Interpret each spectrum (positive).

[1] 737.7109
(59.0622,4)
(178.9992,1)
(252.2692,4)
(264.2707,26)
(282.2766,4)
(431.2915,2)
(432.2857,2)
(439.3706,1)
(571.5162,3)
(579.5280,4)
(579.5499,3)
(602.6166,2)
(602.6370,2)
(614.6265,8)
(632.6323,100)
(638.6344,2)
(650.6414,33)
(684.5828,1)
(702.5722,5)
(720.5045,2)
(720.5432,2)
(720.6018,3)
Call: Formula candidates: C46H93N2O4+, score 0.43. Elutes at 541 s.

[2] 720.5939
(135.1131,3)
(161.1372,3)
(175.1516,2)
(184.0741,9) C9H12O4+•
(243.2054,3)
(243.2300,4)
(291.2822,2)
(317.2105,3)
(335.2229,9) C20H31O4+
(337.2674,3)
(369.3528,88) C27H45+
(381.3165,6) C27H41O+
(423.4004,2)
(447.3347,3)
(579.5031,5)
(579.5375,41) C37H71O4+
(605.5380,10) C38H71NO4+•
(685.6003,21)
(685.6395,4)
(703.5546,6)
(703.5818,11)
(720.5969,100) precursor
Call: Tentatively CCCCCC(O)C=CC1C(=O)C=CC1CC=CCCCC(=O)OC1CCC2(C)C(=CCC3C2CCC2(C)C(C(C)CCCC(C)C)CCC32)C1 (C47H74O4, [M+NH4]+). Class: Steroids and steroid derivatives. Elutes at 549 s.
Structure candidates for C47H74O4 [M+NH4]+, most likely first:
  CCCCCC(O)C=CC1C(=O)C=CC1CC=CCCCC(=O)OC1CCC2(C)C(=CCC3C2CCC2(C)C(C(C)CCCC(C)C)CCC32)C1, p=0.66
  other, p=0.34

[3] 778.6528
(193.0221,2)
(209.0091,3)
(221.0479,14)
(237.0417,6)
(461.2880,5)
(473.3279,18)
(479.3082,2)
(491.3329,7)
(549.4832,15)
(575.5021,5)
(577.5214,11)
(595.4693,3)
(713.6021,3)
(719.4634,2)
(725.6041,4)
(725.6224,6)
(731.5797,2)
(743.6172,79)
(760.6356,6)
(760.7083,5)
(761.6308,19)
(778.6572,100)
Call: Losses from the precursor: NH3 to 761.6308, H2O + NH3 to 743.6172. Elutes at 551 s.

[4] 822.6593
(59.0630,1)
(161.1323,3) C12H17+
(243.2107,1)
(261.2169,1)
(337.2798,1)
(339.2903,2)
(499.3766,1)
(523.3770,5) C34H51O4+
(525.3937,11) C34H53O4+
(527.4089,10) C34H55O4+
(549.4821,1)
(551.4028,1)
(599.5020,41) C39H67O4+
(601.5193,1)
(762.6105,1)
(762.6413,1)
(804.7216,1)
(805.6320,4) C52H85O6+ (loss of NH3)
(820.0394,1)
(822.6644,100) precursor
Call: Ion C52H88NO6+, likely [M+NH4]+ of C52H84O6; structure open. Class: Glycerolipids. Elutes at 554 s.

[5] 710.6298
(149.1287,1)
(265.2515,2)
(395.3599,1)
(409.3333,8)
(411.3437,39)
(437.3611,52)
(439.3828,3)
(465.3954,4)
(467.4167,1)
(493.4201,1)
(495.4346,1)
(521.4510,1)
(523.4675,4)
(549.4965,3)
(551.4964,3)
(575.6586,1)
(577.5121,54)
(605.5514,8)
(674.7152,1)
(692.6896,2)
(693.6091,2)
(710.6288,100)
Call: Ion formula probably C43H84NO6+. This scan alone may not settle the call. Elutes at 559 s.

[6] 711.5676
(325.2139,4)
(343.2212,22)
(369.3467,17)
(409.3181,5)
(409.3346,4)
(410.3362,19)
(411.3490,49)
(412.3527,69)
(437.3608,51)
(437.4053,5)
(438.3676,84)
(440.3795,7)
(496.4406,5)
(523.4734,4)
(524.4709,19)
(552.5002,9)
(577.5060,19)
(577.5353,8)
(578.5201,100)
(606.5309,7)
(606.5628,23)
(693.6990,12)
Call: Ion formula C47H76NaO3+; adduct and structure open. Another ion of the same compound would help confirm this. Elutes at 559 s.

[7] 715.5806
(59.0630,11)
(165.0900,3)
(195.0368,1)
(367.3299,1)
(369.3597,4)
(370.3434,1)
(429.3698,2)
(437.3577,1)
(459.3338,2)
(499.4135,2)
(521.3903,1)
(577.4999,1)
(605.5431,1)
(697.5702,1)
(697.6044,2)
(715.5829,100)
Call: Ion formula probably C43H80NaO6+. Another ion of the same compound would help confirm this. Elutes at 559 s.

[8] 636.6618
(268.3001,24) C18H38N+
(286.3128,4) C18H40NO+
(296.3300,1)
(368.3886,10) C24H50NO+
(618.6552,34) C42H84NO+ (loss of H2O)
(634.6179,1)
(636.6654,100) precursor
Call: Tentatively N-[(2S,3R)-3-hydroxyoctadecan-2-yl]tetracosanamide, CCCCCCCCCCCCCCCCCCCCCCCC(=O)NC(C)C(O)CCCCCCCCCCCCCCC or a related isomer (C42H85NO2, [M+H]+). Elutes at 561 s.
Structure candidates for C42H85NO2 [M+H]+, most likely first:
  N-[(2S,3R)-3-hydroxyoctadecan-2-yl]tetracosanamide, CCCCCCCCCCCCCCCCCCCCCCCC(=O)NC(C)C(O)CCCCCCCCCCCCCCC, p=0.53
  N-(1-hydroxyoctadecan-2-yl)tetracosanamide, CCCCCCCCCCCCCCCCCCCCCCCC(=O)NC(CO)CCCCCCCCCCCCCCCC, p=0.05
  other, p=0.42

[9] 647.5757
(123.1170,1) C9H15+
(149.1345,1)
(189.1591,1)
(195.0382,1)
(217.0220,1)
(219.2218,1)
(229.1951,1) C17H25+
(279.2320,7) C18H31O2+
(317.2591,1)
(331.2712,1)
(359.2939,3) C24H39O2+
(367.3300,3)
(367.3517,1)
(369.3223,2)
(369.3531,21) C27H45+
(371.3058,1)
(387.3239,1) C26H43O2+
(413.3516,1)
(425.3329,1)
(439.3516,2)
(463.4262,2)
(647.5742,100) precursor
Call: Ion C45H75O2+, likely [M+H]+ of C45H74O2; structure open. This scan alone may not settle the call. Elutes at 561 s.

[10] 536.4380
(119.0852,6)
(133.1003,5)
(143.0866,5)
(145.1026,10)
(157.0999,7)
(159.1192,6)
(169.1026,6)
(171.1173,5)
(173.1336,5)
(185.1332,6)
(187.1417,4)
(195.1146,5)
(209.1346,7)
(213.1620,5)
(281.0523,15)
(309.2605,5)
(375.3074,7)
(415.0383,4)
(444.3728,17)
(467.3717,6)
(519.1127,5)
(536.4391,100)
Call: Small ions: 173.1336 C13H17+, 171.1173 C13H15+, 169.1026 C13H13+, 143.0866 C11H11+, 119.0852 C9H11+. Elutes at 566 s.

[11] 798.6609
(161.1321,5) C12H17+
(217.0183,3)
(263.2352,1)
(411.0450,6)
(499.3787,5) C32H51O4+
(501.3932,21) C32H53O4+
(525.3937,27) C34H53O4+
(527.4089,5) C34H55O4+
(575.5029,84) C37H67O4+
(577.5251,1)
(605.0743,2)
(798.6592,100) precursor
Call: Ion formula probably C50H88NO6+. Elutes at 567 s.

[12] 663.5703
(135.1170,2)
(147.1159,3)
(149.1315,1)
(161.1322,3)
(175.1477,2)
(179.1421,2)
(189.1635,1)
(203.1785,1)
(215.1791,1)
(229.1944,1)
(233.2261,1)
(243.2112,2)
(247.2421,1)
(257.2263,1)
(259.2422,2)
(273.2589,1)
(277.2161,13) C18H29O2+
(287.2728,2)
(295.2271,25) C18H31O3+
(369.3519,100) C27H45+
(663.5693,26) precursor
Call: Ion C45H75O3+, likely [M+H]+ of C45H74O3; structure open. Class: Steroids and steroid derivatives. Elutes at 569 s.
Structure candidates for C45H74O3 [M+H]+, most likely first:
  CCCCCc1oc(CCCCCCC(=O)OC2CCC3(C)C(=CCC4C3CCC3(C)C(C(C)CCCC(C)C)CCC43)C2)c(C)c1C, p=0.14
  other, p=0.86

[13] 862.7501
(277.2161,11) C18H29O2+
(311.2552,3)
(313.2686,3)
(337.2755,4) C21H37O3+
(517.4144,4)
(545.4556,4) C35H61O4+
(547.4768,11)
(549.4844,47)
(551.4991,28)
(561.4513,3)
(563.4615,21)
(565.4818,3)
(571.4696,5)
(573.4846,6) C37H65O4+
(575.5037,59) C37H67O4+
(577.5233,17) C37H69O4+
(589.4822,100) C37H65O5+
(591.4962,13) C37H67O5+
(603.5415,5)
(623.4988,5)
(827.7136,6) C53H95O6+ (loss of H2O + NH3)
(845.7207,99) C53H97O7+ (loss of NH3)
Call: Ion C53H100NO7+, likely [M+NH4]+ of C53H96O7; structure open. Class: Glycerolipids. Elutes at 570 s.

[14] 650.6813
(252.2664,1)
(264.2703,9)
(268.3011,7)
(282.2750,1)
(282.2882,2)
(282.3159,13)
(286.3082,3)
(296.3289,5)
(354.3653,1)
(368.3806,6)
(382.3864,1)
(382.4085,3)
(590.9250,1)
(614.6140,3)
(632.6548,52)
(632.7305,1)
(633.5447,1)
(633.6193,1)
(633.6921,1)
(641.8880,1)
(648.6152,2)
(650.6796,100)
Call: Ion formula C43H88NO2+; adduct and structure open. This scan alone may not settle the call. Elutes at 572 s.

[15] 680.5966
(135.1159,2)
(147.1168,3)
(161.1324,3)
(175.1466,2)
(179.1415,2)
(189.1630,1)
(203.1798,1)
(215.1786,1)
(233.2251,2)
(243.2108,2)
(257.2265,2)
(259.2445,1)
(277.2140,13)
(287.2715,1)
(295.2280,31) C18H31O3+
(369.3519,100) C27H45+
(495.2733,3)
(551.3275,4)
(607.3904,5)
(662.6808,2)
(663.4548,15)
(663.5714,46) C45H75O3+ (loss of NH3)
Call: Tentatively CCCc1oc(CCCCCCCCC(=O)OC2CCC3(C)C(=CCC4C3CCC3(C)C(C(C)CCCC(C)C)CCC43)C2)c(C)c1C or a related isomer (C45H74O3, [M+NH4]+). Class: Steroids and steroid derivatives. Elutes at 572 s.
Structure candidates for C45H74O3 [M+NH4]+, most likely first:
  CCCCCc1oc(CCCCCCC(=O)OC2CCC3(C)C(=CCC4C3CCC3(C)C(C(C)CCCC(C)C)CCC43)C2)c(C)c1C, p=0.14
  CCCc1oc(CCCCCCCCC(=O)OC2CCC3(C)C(=CCC4C3CCC3(C)C(C(C)CCCC(C)C)CCC43)C2)c(C)c1C, p=0.10
  other, p=0.76

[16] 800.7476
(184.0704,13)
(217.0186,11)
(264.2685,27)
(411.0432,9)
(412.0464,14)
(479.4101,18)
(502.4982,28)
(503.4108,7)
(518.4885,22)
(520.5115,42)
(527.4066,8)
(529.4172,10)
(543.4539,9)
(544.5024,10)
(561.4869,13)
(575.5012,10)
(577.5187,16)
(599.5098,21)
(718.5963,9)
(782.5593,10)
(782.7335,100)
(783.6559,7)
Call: Ion formula probably C52H98NO4+. Elutes at 572 s.

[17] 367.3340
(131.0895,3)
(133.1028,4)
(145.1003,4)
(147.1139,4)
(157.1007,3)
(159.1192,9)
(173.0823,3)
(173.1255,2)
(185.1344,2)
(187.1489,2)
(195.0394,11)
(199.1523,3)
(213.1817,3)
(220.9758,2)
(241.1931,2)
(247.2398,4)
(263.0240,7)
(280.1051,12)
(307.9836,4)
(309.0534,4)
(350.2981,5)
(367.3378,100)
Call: Ion formula probably C27H43+. May be an in-source fragment. Elutes at 574 s.

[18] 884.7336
(100.1132,1)
(195.0338,1)
(313.2766,1)
(337.2818,1)
(339.2873,1)
(549.4907,5) C35H65O4+
(573.4869,35) C37H65O4+
(575.5029,79) C37H67O4+
(577.5129,2)
(587.4585,2)
(597.4904,2)
(599.5004,2)
(601.5217,2)
(611.4615,4)
(613.4769,1)
(625.5202,4) C41H69O4+
(849.6877,3)
(867.7061,21) C55H95O7+ (loss of NH3)
(881.8823,1)
(884.7345,100) precursor
Call: Ion formula probably C55H98NO7+. Elutes at 578 s.

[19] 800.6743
(161.1327,6) C12H17+
(265.2535,1)
(499.3804,1)
(501.3933,25) C32H53O4+
(527.4097,38) C34H55O4+
(577.5184,100) C37H69O4+
(800.6732,89) precursor
Call: Ion formula probably C50H90NO6+. Elutes at 582 s.

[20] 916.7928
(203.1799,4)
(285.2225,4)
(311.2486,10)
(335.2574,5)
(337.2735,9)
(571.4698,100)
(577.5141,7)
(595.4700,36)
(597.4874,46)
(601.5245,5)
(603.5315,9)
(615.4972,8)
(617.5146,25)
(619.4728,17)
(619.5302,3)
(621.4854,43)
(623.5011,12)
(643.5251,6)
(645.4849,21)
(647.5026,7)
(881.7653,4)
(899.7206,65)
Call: Ion formula C57H106NO7+; adduct and structure open. This scan alone may not settle the call. Elutes at 583 s.

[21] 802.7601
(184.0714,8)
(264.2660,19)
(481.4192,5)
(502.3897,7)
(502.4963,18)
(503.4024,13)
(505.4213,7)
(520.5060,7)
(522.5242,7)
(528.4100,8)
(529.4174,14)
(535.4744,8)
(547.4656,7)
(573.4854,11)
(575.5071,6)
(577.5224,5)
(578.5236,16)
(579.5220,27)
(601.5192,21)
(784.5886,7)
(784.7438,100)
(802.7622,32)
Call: Ion formula probably C52H100NO4+. This scan alone may not settle the call. Elutes at 584 s.

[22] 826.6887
(161.1309,5)
(525.3925,8) C34H53O4+
(527.4081,34) C34H55O4+
(529.4219,6)
(553.4261,1)
(603.5322,76) C39H71O4+
(809.6529,1)
(821.6650,2)
(826.6900,100) precursor
Call: Ion formula probably C52H92NO6+. Elutes at 585 s.

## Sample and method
Source: Homo sapiens
Clinical group: treatment-resistant depression
Time: baseline before first ECT
Method: QTOF positive mode
Material: blood plasma
Treatment: electroconvulsive therapy
Study: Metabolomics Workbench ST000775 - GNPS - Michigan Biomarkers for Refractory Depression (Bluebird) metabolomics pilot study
